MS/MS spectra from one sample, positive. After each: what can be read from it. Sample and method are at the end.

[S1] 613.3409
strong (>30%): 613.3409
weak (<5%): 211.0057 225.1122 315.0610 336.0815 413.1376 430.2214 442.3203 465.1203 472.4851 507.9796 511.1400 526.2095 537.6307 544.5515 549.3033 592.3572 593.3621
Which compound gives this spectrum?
Composition C26H54NaO14+; not identified further. Another ion of the same compound would help confirm this. Elutes at 0.9 min.

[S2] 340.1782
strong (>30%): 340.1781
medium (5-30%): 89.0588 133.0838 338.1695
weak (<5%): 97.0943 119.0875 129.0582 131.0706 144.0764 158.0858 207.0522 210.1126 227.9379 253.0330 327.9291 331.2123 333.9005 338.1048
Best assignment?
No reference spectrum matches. Formula: undetermined. Low-mass fragments fit 144.0764 C5H10N3O2+, 89.0588 C4H9O2+. Possible markers: 89.0588 (polyethylene glycol unit). Elutes at 1.5 min.

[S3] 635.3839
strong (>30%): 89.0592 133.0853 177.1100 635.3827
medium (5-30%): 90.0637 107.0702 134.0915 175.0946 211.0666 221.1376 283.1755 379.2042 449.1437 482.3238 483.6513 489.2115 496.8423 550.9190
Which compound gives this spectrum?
Likely HO-PEG14-OH, OCCOCCOCCOCCOCCOCCOCCOCCOCCOCCOCCOCCOCCOCCO (C28H58O15, [M+H]+). Class: Organooxygen compounds. This scan alone may not settle the call. Elutes at 1.5 min.
Peak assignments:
89.0592 C4H9O2+
107.0702 C4H11O3+
133.0853 C6H13O3+
221.1376 C10H21O5+
635.3827 C28H59O15+ (precursor)
Ranked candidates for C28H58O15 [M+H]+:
HO-PEG14-OH, OCCOCCOCCOCCOCCOCCOCCOCCOCCOCCOCCOCCOCCOCCO: 79%
none of these: 21%

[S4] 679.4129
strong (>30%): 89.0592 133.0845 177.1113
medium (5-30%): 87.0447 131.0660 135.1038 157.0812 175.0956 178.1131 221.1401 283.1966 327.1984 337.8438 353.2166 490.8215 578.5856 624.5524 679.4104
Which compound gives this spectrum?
Likely HO-PEG15-OH, OCCOCCOCCOCCOCCOCCOCCOCCOCCOCCOCCOCCOCCOCCOCCO (C30H62O16, [M+H]+). This scan alone may not settle the call. Elutes at 2.1 min.
Peak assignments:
87.0447 C4H7O2+
89.0592 C4H9O2+
133.0845 C6H13O3+
175.0956 C8H15O4+
177.1113 C8H17O4+
353.2166 C16H33O8+
679.4104 C30H63O16+ (precursor)
Ranked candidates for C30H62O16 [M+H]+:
HO-PEG15-OH, OCCOCCOCCOCCOCCOCCOCCOCCOCCOCCOCCOCCOCCOCCOCCO: 84%
none of these: 16%

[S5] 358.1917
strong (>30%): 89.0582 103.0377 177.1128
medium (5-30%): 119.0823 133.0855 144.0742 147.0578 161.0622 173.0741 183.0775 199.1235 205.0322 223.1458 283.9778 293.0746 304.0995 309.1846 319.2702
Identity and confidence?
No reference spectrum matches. Formula: undetermined. Low-mass fragments fit 133.0855 C6H13O3+. Possible markers: 133.0855 (polyethylene glycol unit). Elutes at 2.1 min.

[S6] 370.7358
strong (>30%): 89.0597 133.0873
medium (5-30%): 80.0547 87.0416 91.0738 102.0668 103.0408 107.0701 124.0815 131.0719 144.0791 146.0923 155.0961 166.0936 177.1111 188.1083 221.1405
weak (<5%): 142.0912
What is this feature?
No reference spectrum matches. Formula: undetermined. Low-mass fragments fit 107.0701 C4H11O3+, 89.0597 C4H9O2+. Possible markers: 89.0597 (polyethylene glycol unit). Elutes at 2.2 min.

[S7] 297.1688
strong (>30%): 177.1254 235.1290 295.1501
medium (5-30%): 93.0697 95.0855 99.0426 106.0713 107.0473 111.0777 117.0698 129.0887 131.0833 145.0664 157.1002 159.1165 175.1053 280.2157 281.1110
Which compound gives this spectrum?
Best ion formula, uncertain: C16H25O5+. Possibly formed in the source. Some main peaks are unassigned, so the spectrum may be mixed. Elutes at 3.0 min.

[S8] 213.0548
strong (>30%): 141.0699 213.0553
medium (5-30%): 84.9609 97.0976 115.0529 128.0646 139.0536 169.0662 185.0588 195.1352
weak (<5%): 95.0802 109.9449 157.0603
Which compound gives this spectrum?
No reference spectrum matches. Formula: undetermined. Neutral losses: CO to 185.0588, C2H2O3 to 139.0536. Low-mass fragments fit 141.0699 C11H9+. Elutes at 3.2 min.

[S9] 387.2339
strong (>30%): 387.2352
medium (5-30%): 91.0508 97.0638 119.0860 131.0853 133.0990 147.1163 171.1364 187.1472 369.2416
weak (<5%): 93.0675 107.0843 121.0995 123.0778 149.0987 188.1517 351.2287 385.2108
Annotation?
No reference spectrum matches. Formula: undetermined. Low-mass fragments fit 147.1163 C11H15+, 131.0853 C10H11+. Elutes at 3.2 min.

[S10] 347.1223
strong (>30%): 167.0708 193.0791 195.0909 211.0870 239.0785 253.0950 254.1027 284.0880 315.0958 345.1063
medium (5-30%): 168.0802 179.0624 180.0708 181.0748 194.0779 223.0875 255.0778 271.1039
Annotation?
[M+H]+ of C17H18N2O6; best candidate, uncertain: Nifedipine, COC(=O)C1=C(C)NC(C)=C(C(=O)OC)C1c1ccccc1[N+](=O)[O-]. Elutes at 3.3 min.

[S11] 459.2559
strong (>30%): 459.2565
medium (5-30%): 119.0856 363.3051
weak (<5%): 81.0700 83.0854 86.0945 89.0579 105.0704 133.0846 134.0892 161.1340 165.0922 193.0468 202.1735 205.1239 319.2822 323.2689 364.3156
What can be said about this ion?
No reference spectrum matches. Formula: undetermined. Low-mass fragments fit 119.0856 C9H11+, 83.0854 C6H11+, 81.0700 C6H9+. Elutes at 3.6 min.

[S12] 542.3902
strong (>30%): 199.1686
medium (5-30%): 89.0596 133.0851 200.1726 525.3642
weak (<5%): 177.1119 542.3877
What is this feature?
Likely CCCCCCCCCC(=O)OCCOCCOCCOCCOCCOCCOCCOCCO (C26H52O10, [M+NH4]+). Elutes at 3.7 min.
Peak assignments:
89.0596 C4H9O2+
133.0851 C6H13O3+
199.1686 C12H23O2+
542.3877 C26H56NO10+ (precursor)
Ranked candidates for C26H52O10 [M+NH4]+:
CCCCCCCCCC(=O)OCCOCCOCCOCCOCCOCCOCCOCCO: 71%
none of these: 29%

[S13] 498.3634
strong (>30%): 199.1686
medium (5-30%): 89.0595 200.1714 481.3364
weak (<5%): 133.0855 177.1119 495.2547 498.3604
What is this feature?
Likely CCCCCCCCCC(=O)OCCOCCOCCOCCOCCOCCOCCO (C24H48O9, [M+NH4]+). Elutes at 3.7 min.
Peak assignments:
89.0595 C4H9O2+
133.0855 C6H13O3+
199.1686 C12H23O2+
481.3364 C24H49O9+
498.3604 C24H52NO9+ (precursor)
Ranked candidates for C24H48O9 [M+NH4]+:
CCCCCCCCCC(=O)OCCOCCOCCOCCOCCOCCOCCO: 72%
none of these: 28%

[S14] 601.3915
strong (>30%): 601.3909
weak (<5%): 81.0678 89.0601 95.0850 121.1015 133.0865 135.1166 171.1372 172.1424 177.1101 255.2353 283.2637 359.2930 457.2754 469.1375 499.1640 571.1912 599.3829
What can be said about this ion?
Best ion formula, uncertain: C36H57O5S+. This scan alone may not settle the call. Elutes at 5.2 min.

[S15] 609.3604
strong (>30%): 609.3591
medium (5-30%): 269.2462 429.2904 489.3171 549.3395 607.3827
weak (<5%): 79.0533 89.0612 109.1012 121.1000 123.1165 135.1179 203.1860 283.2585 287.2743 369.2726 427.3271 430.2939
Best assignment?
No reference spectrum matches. Formula: undetermined. Neutral losses: C2H4O2 to 549.3395. Low-mass fragments fit 123.1165 C9H15+, 109.1012 C8H13+. Elutes at 5.2 min.

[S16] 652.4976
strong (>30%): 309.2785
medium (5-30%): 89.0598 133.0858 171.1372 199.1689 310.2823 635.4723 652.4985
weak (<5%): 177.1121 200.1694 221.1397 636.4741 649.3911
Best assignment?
[M+NH4]+ of C34H66O10; a weak lead is CCCCCCCCC=CCCCCCCCC(=O)OCCOCCOCCOCCOCCOCCOCCOCCO or something close to it. Class: Fatty Acyls. Elutes at 5.7 min.
Peak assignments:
171.1372 C10H19O2+
199.1689 C12H23O2+
309.2785 C20H37O2+
635.4723 C34H67O10+
652.4985 C34H70NO10+ (precursor)
Ranked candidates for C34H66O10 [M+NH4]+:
CCCCCCCCC=CCCCCCCCC(=O)OCCOCCOCCOCCOCCOCCOCCOCCO: 33%
none of these: 67%

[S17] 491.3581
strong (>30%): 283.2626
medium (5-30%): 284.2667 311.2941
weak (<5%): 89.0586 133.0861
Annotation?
[M+H]+ of C26H50O8; probably CCCCCCCCCCCCCCCC(=O)OCCOCCOCCOCCOCC(=O)O or a near isomer. Class: Carboxylic acids and derivatives. Elutes at 5.8 min.
Peak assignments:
89.0586 C4H9O2+
283.2626 C18H35O2+
311.2941 C20H39O2+
Ranked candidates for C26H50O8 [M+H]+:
CCCCCCCCCCCCCCCC(=O)OCCOCCOCCOCCOCC(=O)O: 76%
none of these: 24%

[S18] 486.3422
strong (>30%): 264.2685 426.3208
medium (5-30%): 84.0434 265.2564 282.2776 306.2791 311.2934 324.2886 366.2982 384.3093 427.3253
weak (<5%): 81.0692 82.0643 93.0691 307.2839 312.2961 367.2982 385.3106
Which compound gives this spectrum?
[M+H]+ of C26H47NO7; a weak lead is [(2S,3S,4R)-2-acetamido-3,4-diacetyloxyoctadecyl] acetate, CCCCCCCCCCCCCCC(OC(C)=O)C(OC(C)=O)C(COC(C)=O)NC(C)=O or something close to it. Class: Carboxylic acids and derivatives. Elutes at 5.8 min.
Peak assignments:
81.0692 C6H9+
84.0434 C4H6NO+
264.2685 C18H34N+
282.2776 C18H36NO+
306.2791 C20H36NO+
311.2934 C20H39O2+
324.2886 C20H38NO2+
366.2982 C22H40NO3+
384.3093 C22H42NO4+
426.3208 C24H44NO5+
Ranked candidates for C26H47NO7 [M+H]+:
[(2S,3S,4R)-2-acetamido-3,4-diacetyloxyoctadecyl] acetate, CCCCCCCCCCCCCCC(OC(C)=O)C(OC(C)=O)C(COC(C)=O)NC(C)=O: 58%
CC(=O)NC(COC(C)=O)C(OC(C)=O)C(CCCCCCCCCCCC(C)C)OC(C)=O (in silico): 5%
none of these: 37%

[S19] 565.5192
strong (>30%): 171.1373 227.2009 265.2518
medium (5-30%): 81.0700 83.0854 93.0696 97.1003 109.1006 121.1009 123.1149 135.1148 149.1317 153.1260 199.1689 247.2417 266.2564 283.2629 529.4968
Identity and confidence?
Best ion formula, uncertain: C36H69O4+. Class: Fatty Acyls. Elutes at 6.7 min.
Peak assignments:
81.0700 C6H9+
83.0854 C6H11+
93.0696 C7H9+
97.1003 C7H13+
109.1006 C8H13+
121.1009 C9H13+
149.1317 C11H17+
153.1260 C10H17O+
171.1373 C10H19O2+
199.1689 C12H23O2+
247.2417 C18H31+
265.2518 C18H33O+
283.2629 C18H35O2+
529.4968 C36H65O2+

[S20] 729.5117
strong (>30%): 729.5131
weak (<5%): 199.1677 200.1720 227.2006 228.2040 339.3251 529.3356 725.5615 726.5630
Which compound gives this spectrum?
Best ion formula, uncertain: C38H74NaO11+. Another ion of the same compound would help confirm this. Elutes at 6.7 min.

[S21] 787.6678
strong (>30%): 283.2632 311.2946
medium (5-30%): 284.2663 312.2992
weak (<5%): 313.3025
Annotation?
Best ion formula, uncertain: C46H91O9+. Elutes at 8.2 min.

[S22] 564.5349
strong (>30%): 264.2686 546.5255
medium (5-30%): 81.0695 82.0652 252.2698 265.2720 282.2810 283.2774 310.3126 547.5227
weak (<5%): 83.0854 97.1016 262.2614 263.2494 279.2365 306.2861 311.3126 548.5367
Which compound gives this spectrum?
Best ion formula, uncertain: C36H70NO3+. The call may need more than this one scan. Elutes at 8.8 min.
Peak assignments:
81.0695 C6H9+
82.0652 C5H8N+
264.2686 C18H34N+

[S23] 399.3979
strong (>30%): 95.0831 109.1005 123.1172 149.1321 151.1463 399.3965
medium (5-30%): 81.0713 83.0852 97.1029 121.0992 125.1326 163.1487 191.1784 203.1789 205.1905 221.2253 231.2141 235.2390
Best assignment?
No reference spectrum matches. Formula: undetermined. Low-mass fragments fit 149.1321 C11H17+, 125.1326 C9H17+, 109.1005 C8H13+, 83.0852 C6H11+. Elutes at 10.3 min.

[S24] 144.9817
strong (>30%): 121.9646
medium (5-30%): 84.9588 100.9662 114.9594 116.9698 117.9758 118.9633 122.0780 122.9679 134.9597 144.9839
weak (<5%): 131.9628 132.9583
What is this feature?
Likely inorganic or metal-containing ion. Elutes at 10.5 min.

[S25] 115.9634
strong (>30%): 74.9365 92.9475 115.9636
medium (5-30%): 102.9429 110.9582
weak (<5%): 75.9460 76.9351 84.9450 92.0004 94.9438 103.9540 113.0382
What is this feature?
Likely inorganic or metal-containing ion. Elutes at 10.6 min.

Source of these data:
Organism or sample type: Homo sapiens
MS platform: maXis
Material: feces (swab extract)
Extract: 90% ethanol-water
Study: AMG Veg 500 09222016
